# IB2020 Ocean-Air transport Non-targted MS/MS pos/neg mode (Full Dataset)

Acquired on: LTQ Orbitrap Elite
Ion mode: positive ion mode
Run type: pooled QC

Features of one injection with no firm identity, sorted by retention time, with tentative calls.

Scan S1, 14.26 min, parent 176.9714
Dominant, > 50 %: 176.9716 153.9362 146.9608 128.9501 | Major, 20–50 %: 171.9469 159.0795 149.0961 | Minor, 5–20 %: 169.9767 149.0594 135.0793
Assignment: Reads as inorganic or metal-containing ion.

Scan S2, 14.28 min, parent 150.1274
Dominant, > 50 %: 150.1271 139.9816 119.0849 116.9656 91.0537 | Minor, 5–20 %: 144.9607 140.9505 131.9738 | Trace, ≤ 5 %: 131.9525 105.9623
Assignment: Composition C10H16N+; not identified further.

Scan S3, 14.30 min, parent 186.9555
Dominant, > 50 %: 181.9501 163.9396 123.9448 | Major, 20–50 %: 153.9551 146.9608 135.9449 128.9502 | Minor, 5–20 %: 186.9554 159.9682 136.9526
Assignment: Reads as inorganic or metal-containing ion.

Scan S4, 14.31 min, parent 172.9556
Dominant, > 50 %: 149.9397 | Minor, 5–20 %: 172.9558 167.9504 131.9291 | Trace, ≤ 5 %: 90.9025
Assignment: Reads as inorganic or metal-containing ion.

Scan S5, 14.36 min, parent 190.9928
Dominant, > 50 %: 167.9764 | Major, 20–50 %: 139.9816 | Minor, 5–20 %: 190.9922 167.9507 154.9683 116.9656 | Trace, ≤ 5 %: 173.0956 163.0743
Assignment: Reads as inorganic or metal-containing ion.

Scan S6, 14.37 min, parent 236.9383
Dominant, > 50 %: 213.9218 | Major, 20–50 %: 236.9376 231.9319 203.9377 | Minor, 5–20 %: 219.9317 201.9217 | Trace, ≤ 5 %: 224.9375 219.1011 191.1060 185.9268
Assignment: Reads as inorganic or metal-containing ion.

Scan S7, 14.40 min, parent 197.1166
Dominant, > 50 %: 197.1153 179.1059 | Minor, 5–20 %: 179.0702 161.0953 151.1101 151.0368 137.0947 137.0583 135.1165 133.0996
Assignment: [M+H]+ of C11H16O3; probably Loliolide, CC1(C)CC(O)CC2(C)OC(=O)C=C12 or a near isomer. Class: Benzofurans.
Chance of each structure for C11H16O3 [M+H]+: Loliolide, CC1(C)CC(O)CC2(C)OC(=O)C=C12, p=42%; other, p=58%
Peaks: 133.0996 = C10H13+ (loss of CH2O2 + H2O); 135.1165 = C10H15+ (loss of CH2O3); 137.0583 = C8H9O2+ (loss of C3H8O); 137.0947 = C9H13O+ (loss of C2H4O2); 151.1101 = C10H15O+ (loss of CH2O2); 161.0953 = C11H13O+ (loss of 2 H2O); 179.1059 = C11H15O2+ (loss of H2O); 197.1153 = precursor

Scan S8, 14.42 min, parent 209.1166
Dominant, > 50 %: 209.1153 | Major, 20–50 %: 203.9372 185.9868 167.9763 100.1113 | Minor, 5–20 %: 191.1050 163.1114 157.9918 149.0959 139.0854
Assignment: Ion formula probably C12H17O3+.
